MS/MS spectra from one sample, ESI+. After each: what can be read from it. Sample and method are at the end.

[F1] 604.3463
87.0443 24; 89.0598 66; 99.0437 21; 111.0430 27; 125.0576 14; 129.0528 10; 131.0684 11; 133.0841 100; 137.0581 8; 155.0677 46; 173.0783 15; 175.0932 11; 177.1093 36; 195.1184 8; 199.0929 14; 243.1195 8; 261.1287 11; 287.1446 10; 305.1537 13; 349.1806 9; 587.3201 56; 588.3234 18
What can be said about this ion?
C26H54NO14+; most likely C26H50O14 as [M+NH4]+. No structure assigned. This scan alone may not settle the call. RT 199 s.
Fragment ions: 587.3201 C26H51O14+ loss of NH3; 305.1537 C21H21O2+; 287.1446 C21H19O+; 261.1287 C19H17O+; 195.1184 C15H15+; 137.0581 C8H9O2+; 133.0841 C6H13O3+; 131.0684 C6H11O3+; 129.0528 C6H9O3+; 111.0430 C6H7O2+; 99.0437 C5H7O2+; 89.0598 C4H9O2+; 87.0443 C4H7O2+

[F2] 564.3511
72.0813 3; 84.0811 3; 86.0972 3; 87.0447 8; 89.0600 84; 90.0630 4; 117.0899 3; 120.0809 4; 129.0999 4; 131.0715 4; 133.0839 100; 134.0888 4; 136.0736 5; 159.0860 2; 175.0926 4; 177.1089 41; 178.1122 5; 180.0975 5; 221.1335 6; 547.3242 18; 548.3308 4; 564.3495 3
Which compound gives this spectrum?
C24H50O13, seen as [M+NH4]+; assigned to dodecaethylene glycol, OCCOCCOCCOCCOCCOCCOCCOCCOCCOCCOCCOCCO. Some main peaks are unassigned, so the spectrum may be mixed. RT 202 s.

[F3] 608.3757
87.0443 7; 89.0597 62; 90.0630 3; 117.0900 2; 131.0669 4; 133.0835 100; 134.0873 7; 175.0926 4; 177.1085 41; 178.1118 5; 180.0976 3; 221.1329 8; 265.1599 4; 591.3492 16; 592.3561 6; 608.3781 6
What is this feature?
Losses from the precursor: NH3 to 591.3492. Fragments with one fitting formula: 89.0597 C4H9O2+, 87.0443 C4H7O2+. Commonly read as 89.0597 (polyethylene glycol unit), though other structures fit. No formula scored well. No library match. RT 207 s.

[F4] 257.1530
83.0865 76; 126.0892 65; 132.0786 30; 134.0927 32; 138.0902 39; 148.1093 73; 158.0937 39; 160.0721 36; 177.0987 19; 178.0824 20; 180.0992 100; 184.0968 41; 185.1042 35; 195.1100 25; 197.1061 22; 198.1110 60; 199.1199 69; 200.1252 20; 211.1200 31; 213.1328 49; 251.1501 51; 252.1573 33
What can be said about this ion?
Fragments with one fitting formula: 83.0865 C6H11+. No formula scored well. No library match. RT 206 s.

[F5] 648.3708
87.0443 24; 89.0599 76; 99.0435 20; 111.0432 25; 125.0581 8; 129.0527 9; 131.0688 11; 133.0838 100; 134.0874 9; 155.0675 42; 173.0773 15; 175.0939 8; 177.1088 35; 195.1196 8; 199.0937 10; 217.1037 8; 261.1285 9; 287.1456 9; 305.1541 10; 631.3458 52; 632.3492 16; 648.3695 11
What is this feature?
Losses from the precursor: NH3 to 631.3458. Fragments with one fitting formula: 89.0599 C4H9O2+, 87.0443 C4H7O2+. Commonly read as 89.0599 (polyethylene glycol unit), though other structures fit. No formula scored well. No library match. RT 206 s.

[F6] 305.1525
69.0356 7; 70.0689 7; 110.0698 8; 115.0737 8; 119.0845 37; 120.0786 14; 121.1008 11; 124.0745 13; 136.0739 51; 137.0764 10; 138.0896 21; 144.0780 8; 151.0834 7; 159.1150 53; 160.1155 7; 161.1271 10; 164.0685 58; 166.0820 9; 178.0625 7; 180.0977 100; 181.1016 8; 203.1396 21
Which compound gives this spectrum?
No formula scored well. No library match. RT 200 s.

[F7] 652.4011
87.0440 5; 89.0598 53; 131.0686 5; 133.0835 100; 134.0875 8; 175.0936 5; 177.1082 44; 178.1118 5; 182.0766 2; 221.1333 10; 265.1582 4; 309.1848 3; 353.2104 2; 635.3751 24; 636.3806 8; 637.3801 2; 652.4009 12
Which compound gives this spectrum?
Losses from the precursor: NH3 to 635.3751. Fragments with one fitting formula: 89.0598 C4H9O2+, 87.0440 C4H7O2+. Commonly read as 89.0598 (polyethylene glycol unit), though other structures fit. No formula scored well. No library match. RT 210 s.

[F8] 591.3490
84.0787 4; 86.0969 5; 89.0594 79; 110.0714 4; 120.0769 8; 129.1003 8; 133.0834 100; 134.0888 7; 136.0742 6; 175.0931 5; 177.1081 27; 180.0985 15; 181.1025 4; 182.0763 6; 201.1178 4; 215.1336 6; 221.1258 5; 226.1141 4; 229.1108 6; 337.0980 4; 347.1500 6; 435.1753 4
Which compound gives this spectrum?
Fragments with one fitting formula: 89.0594 C4H9O2+, 86.0969 C5H12N+. Commonly read as 89.0594 (polyethylene glycol unit), though other structures fit. No formula scored well. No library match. RT 207 s.

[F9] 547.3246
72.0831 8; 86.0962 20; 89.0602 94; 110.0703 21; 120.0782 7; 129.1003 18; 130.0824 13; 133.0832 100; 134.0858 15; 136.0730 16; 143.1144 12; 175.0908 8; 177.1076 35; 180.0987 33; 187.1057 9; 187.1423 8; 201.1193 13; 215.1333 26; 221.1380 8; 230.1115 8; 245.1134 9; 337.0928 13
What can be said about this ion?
Fragments with one fitting formula: 89.0602 C4H9O2+, 86.0962 C5H12N+. Commonly read as 89.0602 (polyethylene glycol unit), 86.0962 (leucine or isoleucine immonium), though other structures fit. No formula scored well. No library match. RT 203 s.

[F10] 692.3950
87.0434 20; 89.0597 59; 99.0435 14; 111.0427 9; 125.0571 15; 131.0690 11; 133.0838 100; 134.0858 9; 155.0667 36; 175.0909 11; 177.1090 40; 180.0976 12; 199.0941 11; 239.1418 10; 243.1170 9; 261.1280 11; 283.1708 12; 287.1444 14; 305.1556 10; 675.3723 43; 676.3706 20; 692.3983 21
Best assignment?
Losses from the precursor: NH3 to 675.3723. Fragments with one fitting formula: 89.0597 C4H9O2+, 87.0434 C4H7O2+. Commonly read as 89.0597 (polyethylene glycol unit), though other structures fit. No formula scored well. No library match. RT 211 s.

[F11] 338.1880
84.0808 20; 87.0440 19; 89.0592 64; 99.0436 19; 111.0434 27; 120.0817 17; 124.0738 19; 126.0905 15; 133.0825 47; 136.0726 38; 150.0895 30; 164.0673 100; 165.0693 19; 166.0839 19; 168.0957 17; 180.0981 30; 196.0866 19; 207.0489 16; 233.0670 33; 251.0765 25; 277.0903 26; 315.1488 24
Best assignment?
Fragments with one fitting formula: 89.0592 C4H9O2+, 87.0440 C4H7O2+, 84.0808 C5H10N+. Commonly read as 89.0592 (polyethylene glycol unit), 84.0808 (lysine or pipecolate immonium), though other structures fit. No formula scored well. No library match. RT 211 s.

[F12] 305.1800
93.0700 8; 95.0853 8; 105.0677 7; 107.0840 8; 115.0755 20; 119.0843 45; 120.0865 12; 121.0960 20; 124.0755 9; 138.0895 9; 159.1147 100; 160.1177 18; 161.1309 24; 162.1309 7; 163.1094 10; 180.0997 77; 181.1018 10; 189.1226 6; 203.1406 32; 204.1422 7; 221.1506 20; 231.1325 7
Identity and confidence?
Fragments with one fitting formula: 121.0960 C4H13N2O2+, 93.0700 C7H9+. No formula scored well. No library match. RT 198 s.

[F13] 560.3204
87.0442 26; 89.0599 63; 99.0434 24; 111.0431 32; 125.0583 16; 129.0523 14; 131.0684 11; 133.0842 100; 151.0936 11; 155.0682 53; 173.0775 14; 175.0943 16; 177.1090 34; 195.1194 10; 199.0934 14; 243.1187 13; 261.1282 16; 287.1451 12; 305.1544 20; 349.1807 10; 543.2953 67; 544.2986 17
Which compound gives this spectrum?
Losses from the precursor: NH3 to 543.2953. Fragments with one fitting formula: 89.0599 C4H9O2+, 87.0442 C4H7O2+. Commonly read as 89.0599 (polyethylene glycol unit), though other structures fit. No formula scored well. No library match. RT 193 s.

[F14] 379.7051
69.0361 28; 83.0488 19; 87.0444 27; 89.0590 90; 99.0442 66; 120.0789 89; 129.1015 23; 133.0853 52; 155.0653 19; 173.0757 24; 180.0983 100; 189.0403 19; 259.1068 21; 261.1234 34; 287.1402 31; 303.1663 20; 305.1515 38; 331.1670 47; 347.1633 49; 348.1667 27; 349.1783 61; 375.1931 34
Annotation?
Fragments with one fitting formula: 89.0590 C4H9O2+, 87.0444 C4H7O2+. Commonly read as 89.0590 (polyethylene glycol unit), though other structures fit. No formula scored well. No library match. RT 214 s.

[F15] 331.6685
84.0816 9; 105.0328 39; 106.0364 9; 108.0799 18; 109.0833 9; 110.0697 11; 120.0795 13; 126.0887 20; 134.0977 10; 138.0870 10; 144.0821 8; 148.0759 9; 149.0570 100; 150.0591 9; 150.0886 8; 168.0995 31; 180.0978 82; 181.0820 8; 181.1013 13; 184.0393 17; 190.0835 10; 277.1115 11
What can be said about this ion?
Fragments with one fitting formula: 84.0816 C5H10N+. No formula scored well. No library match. RT 203 s.

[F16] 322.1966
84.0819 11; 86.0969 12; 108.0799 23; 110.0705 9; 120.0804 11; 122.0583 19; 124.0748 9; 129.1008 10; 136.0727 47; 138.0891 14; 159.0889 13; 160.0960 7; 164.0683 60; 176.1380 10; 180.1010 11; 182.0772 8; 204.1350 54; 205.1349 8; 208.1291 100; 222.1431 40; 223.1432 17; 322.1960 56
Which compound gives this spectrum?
Losses from the precursor: C6H10O4 to 176.1380. Fragments with one fitting formula: 86.0969 C5H12N+, 84.0819 C5H10N+. Tentative formulas, best first: C13H28N3O6+ 0.19. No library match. RT 190 s.

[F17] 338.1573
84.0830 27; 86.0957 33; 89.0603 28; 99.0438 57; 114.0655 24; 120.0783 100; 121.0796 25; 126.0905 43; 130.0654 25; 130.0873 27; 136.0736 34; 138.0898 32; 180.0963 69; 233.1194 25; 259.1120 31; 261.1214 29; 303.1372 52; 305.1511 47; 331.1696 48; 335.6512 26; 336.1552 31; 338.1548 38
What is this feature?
Fragments with one fitting formula: 130.0873 C6H12NO2+, 130.0654 C9H8N+, 89.0603 C4H9O2+, 86.0957 C5H12N+. Commonly read as 130.0654 (indole methylene), 89.0603 (polyethylene glycol unit), 86.0957 (leucine or isoleucine immonium), though other structures fit. No formula scored well. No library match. RT 205 s.

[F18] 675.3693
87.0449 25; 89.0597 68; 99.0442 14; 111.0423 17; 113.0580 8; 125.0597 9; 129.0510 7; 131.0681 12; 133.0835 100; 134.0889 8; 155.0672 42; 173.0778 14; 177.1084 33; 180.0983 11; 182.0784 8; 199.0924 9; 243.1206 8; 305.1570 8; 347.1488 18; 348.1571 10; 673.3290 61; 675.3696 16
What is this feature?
Fragments with one fitting formula: 89.0597 C4H9O2+, 87.0449 C4H7O2+. Commonly read as 89.0597 (polyethylene glycol unit), though other structures fit. No formula scored well. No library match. RT 210 s.

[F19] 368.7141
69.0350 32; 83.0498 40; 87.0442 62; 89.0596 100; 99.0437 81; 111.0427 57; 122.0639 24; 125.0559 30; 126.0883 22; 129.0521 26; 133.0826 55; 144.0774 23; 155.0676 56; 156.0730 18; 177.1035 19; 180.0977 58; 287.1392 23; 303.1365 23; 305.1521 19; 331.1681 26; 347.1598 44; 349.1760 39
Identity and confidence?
Fragments with one fitting formula: 89.0596 C4H9O2+, 87.0442 C4H7O2+, 69.0350 C4H5O+. Commonly read as 89.0596 (polyethylene glycol unit), though other structures fit. No formula scored well. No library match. RT 214 s.

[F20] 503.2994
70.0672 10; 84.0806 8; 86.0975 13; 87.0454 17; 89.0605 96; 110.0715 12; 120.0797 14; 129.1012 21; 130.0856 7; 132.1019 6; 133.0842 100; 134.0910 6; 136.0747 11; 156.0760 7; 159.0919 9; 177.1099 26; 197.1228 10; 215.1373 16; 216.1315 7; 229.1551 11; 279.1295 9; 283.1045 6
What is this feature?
Fragments with one fitting formula: 89.0605 C4H9O2+, 87.0454 C4H7O2+, 86.0975 C5H12N+, 84.0806 C5H10N+. Commonly read as 89.0605 (polyethylene glycol unit), though other structures fit. No formula scored well. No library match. RT 196 s.

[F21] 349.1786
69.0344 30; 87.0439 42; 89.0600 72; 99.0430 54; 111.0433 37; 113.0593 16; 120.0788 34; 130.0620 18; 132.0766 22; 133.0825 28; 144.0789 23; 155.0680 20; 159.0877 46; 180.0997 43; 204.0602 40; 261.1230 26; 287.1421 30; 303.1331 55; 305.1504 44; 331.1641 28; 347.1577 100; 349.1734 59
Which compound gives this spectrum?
Fragments with one fitting formula: 89.0600 C4H9O2+, 87.0439 C4H7O2+. Commonly read as 89.0600 (polyethylene glycol unit), though other structures fit. No formula scored well. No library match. RT 209 s.

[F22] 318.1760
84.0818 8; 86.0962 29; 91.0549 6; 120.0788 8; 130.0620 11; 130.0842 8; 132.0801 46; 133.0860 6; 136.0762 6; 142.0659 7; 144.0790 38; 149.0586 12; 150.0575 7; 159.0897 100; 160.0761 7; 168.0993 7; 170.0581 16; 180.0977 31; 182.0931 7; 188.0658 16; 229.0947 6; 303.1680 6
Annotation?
Fragments with one fitting formula: 91.0549 C7H7+, 86.0962 C5H12N+, 84.0818 C5H10N+. Commonly read as 86.0962 (leucine or isoleucine immonium), though other structures fit. No formula scored well. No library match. RT 191 s.

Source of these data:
Organism or sample type: Homo sapiens
Mass spectrometer: maXis
Preparation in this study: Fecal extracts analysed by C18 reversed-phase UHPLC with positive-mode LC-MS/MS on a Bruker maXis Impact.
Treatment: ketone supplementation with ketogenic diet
Time: post supplementation
Method: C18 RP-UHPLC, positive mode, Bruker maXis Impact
Material: feces
Title: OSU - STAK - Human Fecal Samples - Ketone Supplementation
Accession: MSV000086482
